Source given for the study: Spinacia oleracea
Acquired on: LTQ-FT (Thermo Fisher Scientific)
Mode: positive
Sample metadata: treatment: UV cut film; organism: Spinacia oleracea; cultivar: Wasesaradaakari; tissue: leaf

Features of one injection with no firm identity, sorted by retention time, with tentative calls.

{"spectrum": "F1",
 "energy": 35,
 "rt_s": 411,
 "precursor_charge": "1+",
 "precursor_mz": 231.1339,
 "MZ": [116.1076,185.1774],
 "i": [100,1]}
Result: Best ion formula, uncertain: C10H19N2O4+. Confidence 0.61.
Peak formulas, by exact mass: 116.1076 = C6H14NO+

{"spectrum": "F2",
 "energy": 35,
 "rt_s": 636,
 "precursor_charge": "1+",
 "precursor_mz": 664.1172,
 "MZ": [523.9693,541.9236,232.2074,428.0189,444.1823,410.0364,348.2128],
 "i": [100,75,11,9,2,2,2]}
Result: Reads as inorganic or metal-containing ion. Confidence 0.65.

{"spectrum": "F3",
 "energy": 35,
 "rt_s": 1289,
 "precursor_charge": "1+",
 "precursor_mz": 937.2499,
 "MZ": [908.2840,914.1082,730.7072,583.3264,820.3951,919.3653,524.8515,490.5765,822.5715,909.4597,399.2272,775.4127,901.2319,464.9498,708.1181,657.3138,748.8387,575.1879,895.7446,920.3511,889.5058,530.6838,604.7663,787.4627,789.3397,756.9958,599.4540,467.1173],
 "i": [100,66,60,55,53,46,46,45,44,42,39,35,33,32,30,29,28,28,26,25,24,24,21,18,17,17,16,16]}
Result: Best ion formula, uncertain: C42H47O24+. The selected precursor is its M+2 isotope peak.
